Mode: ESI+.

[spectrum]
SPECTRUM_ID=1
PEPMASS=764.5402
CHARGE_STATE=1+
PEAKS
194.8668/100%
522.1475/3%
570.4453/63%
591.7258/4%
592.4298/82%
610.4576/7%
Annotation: Ion formula probably C40H79NO10P+. A better scan would help confirm this. Retention 15.8 min.
Annotated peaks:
  570.4453: C29H65NO7P+
  592.4298: C31H63NO7P+

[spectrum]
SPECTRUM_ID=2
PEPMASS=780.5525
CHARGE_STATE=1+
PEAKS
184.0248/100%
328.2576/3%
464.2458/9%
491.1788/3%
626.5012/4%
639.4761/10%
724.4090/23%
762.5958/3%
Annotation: A weak lead: PC 36:5, C44H78NO8P, [M+H]+. Another ion of the same compound would help confirm this. Retention 15.9 min.
Annotated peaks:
  184.0248: C7H6NO5+
  639.4761: C37H68O6P+

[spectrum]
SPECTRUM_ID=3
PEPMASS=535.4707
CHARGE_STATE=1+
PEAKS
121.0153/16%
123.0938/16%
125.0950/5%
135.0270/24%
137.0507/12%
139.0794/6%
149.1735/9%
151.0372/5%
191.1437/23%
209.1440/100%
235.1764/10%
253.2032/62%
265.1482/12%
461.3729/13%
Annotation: Ion formula C34H63O4+; adduct and structure open. A better scan would help confirm this. Much of the strong signal is not assigned to this ion. Retention 13.6 min.

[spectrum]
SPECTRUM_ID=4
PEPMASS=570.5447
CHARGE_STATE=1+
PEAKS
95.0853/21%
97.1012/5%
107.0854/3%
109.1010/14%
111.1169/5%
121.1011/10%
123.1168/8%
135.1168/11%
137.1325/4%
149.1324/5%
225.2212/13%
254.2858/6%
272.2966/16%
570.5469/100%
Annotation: Small ions: 149.1324 C11H17+, 137.1325 C10H17+, 135.1168 C10H15+, 123.1168 C9H15+, 121.1011 C9H13+, 111.1169 C8H15+, 109.1010 C8H13+, 107.0854 C8H11+, 97.1012 C7H13+, 95.0853 C7H11+. Formula: undetermined. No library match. Retention 15.8 min.

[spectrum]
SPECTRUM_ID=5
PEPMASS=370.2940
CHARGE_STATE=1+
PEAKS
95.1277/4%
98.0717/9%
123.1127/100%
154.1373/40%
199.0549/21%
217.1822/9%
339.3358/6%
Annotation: Ion formula probably C21H40NO4+. A better scan would help confirm this. Much of the strong signal is not assigned to this ion. Retention 15.5 min.

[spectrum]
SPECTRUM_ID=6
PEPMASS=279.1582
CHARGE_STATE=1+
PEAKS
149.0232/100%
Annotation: Likely formula C16H22O4 ([M+H]+, ion C16H23O4+). Retention 14.6 min.
Possible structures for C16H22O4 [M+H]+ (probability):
  Dibutyl phthalate, CCCCOC(=O)c1ccccc1C(=O)OCCCC, p=29%
  Diisobutyl phthalate, CC(C)COC(=O)c1ccccc1C(=O)OCC(C)C, p=7%
  Octyl hydrogen phthalate, CCCCCCCCOC(=O)c1ccccc1C(=O)O, p=7%
  none of these, p=57%
Annotated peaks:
  149.0232: C8H5O3+

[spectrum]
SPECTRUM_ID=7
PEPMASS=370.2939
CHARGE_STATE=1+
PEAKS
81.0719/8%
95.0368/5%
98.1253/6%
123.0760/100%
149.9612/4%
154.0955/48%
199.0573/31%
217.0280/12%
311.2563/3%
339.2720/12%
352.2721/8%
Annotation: Ion formula probably C21H40NO4+. Retention 14.8 min.

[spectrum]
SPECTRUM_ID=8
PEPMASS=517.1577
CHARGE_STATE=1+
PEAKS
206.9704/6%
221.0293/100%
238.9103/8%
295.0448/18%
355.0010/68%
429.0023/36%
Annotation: Reads as siloxane background ion. A better scan would help confirm this. Retention 15.2 min.

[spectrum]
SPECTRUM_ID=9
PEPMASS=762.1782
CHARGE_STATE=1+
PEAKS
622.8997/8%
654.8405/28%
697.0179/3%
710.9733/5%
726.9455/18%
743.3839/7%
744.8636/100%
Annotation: Reads as siloxane background ion. A better scan would help confirm this. Retention 14.5 min.

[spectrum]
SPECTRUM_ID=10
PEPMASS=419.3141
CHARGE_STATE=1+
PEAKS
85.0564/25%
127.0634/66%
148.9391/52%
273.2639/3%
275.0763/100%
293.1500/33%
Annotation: Ion formula probably C26H43O4+. A better scan would help confirm this. Much of the strong signal is not assigned to this ion. Retention 14.9 min.

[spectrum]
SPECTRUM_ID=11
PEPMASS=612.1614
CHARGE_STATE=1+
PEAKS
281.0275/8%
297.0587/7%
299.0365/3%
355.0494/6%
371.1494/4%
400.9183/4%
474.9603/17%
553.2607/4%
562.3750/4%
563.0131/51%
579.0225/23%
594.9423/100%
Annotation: Reads as siloxane background ion. A better scan would help confirm this. Retention 14.0 min.

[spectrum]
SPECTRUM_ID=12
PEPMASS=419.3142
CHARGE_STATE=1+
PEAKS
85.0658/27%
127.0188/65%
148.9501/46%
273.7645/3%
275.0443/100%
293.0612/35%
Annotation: Ion formula C26H43O4+; adduct and structure open. A better scan would help confirm this. Much of the strong signal is not assigned to this ion. Retention 15.7 min.

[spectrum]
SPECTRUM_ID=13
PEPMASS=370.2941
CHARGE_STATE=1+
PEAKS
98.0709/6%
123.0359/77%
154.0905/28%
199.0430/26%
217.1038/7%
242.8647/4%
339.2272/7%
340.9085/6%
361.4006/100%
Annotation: Ion formula probably C21H40NO4+. A better scan would help confirm this. Much of the strong signal is not assigned to this ion. Retention 15.9 min.

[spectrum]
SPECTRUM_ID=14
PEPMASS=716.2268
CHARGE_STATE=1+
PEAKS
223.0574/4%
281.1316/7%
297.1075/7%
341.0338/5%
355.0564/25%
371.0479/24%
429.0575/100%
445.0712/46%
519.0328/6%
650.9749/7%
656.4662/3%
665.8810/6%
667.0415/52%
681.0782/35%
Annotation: Reads as siloxane background ion. A better scan would help confirm this. Retention 14.9 min.

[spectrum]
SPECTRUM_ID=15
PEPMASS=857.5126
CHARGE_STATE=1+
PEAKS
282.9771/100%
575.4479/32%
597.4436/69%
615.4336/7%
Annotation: Probably PI 34:2, C43H79O13P, as [M+Na]+. A better scan would help confirm this. Retention 15.0 min.
Annotated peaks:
  575.4479: C32H63O8+

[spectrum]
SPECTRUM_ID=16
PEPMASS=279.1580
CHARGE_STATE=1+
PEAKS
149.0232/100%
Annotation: Likely formula C16H22O4 ([M+H]+, ion C16H23O4+). Retention 15.7 min.
Possible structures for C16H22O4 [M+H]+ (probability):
  Dibutyl phthalate, CCCCOC(=O)c1ccccc1C(=O)OCCCC, p=27%
  Diisobutyl phthalate, CC(C)COC(=O)c1ccccc1C(=O)OCC(C)C, p=6%
  Octyl hydrogen phthalate, CCCCCCCCOC(=O)c1ccccc1C(=O)O, p=5%
  none of these, p=62%
Annotated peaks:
  149.0232: C8H5O3+

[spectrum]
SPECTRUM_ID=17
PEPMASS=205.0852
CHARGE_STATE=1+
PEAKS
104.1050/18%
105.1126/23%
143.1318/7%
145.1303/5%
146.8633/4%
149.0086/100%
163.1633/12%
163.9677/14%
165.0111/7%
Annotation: Ion formula probably C12H13O3+. A better scan would help confirm this. Much of the strong signal is not assigned to this ion. Retention 14.4 min.

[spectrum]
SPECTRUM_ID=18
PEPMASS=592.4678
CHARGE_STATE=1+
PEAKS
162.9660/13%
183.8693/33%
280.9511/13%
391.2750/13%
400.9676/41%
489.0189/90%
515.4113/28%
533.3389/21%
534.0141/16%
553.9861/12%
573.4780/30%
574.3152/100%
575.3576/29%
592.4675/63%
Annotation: Ion formula C32H67NO6P+; adduct and structure open. A better scan would help confirm this. Much of the strong signal is not assigned to this ion. Retention 14.3 min.

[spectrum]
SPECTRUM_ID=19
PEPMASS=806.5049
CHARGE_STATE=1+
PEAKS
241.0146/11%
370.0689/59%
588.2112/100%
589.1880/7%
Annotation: Ion formula probably C48H69N3NaO6+. A better scan would help confirm this. Retention 14.1 min.

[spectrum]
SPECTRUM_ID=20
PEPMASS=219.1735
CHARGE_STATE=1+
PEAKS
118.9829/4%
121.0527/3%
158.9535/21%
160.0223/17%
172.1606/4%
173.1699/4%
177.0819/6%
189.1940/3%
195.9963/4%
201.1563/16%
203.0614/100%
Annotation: Ion formula probably C15H23O+. A better scan would help confirm this. Much of the strong signal is not assigned to this ion. Retention 14.1 min.

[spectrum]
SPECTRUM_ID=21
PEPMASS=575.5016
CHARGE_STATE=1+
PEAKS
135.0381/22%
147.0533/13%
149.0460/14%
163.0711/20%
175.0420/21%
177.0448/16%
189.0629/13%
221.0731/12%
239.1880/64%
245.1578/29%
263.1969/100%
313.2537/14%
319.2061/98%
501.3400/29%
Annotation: Ion formula C37H67O4+; adduct and structure open. A better scan would help confirm this. Much of the strong signal is not assigned to this ion. Retention 15.1 min.

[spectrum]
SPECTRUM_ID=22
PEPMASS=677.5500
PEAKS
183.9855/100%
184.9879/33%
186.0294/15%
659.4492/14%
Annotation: Reads as inorganic or metal-containing ion. A better scan would help confirm this. Retention 15.8 min.

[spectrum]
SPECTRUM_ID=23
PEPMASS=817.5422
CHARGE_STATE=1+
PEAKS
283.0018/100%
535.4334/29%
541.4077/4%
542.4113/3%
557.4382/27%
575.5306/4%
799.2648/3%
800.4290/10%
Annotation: Likely formula C48H69N3O7 ([M+NH4]+, ion C48H73N4O7+). Another ion of the same compound would help confirm this. Retention 13.5 min.
Annotated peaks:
  557.4382: C32H61O7+

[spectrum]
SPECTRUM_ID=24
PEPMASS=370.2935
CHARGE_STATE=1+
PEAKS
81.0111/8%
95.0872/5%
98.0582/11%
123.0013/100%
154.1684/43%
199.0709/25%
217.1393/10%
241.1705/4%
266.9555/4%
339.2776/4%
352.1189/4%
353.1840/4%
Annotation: Ion formula probably C21H40NO4+. Much of the strong signal is not assigned to this ion. Retention 14.2 min.

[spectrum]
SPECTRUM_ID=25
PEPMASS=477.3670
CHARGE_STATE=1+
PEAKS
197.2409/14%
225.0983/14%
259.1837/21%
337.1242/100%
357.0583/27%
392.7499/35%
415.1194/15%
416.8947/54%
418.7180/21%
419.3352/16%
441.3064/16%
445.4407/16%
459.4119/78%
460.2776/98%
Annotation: Ion formula probably C28H49N2O4+. A better scan would help confirm this. Much of the strong signal is not assigned to this ion. Retention 14.3 min.

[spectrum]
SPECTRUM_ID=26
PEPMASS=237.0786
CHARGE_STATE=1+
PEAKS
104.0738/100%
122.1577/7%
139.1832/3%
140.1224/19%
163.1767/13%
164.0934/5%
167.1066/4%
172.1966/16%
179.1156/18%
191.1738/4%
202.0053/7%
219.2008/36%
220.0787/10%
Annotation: Ion formula probably C12H14ClN2O+. A better scan would help confirm this. Much of the strong signal is not assigned to this ion. Retention 15.2 min.

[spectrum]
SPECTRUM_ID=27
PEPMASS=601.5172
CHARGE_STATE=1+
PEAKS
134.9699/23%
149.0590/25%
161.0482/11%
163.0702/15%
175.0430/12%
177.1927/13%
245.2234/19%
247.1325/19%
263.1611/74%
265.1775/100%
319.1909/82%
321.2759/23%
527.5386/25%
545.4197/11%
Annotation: Ion formula probably C39H69O4+. Retention 15.2 min.

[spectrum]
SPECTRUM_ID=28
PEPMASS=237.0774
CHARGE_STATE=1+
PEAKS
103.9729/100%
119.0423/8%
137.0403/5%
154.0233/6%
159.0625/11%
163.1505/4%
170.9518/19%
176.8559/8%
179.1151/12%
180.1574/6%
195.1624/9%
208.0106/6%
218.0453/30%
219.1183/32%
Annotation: Ion formula probably C12H14ClN2O+. A better scan would help confirm this. Much of the strong signal is not assigned to this ion. Retention 14.1 min.

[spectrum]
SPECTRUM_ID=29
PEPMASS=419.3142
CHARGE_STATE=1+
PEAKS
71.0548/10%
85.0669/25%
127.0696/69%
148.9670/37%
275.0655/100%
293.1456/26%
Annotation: Ion formula C26H43O4+; adduct and structure open. A better scan would help confirm this. Much of the strong signal is not assigned to this ion. Retention 13.7 min.

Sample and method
MS platform: LTQ Velos ETD
Run type: pooled QC
Method: LC-MS/MS lipidomics, positive mode
Study: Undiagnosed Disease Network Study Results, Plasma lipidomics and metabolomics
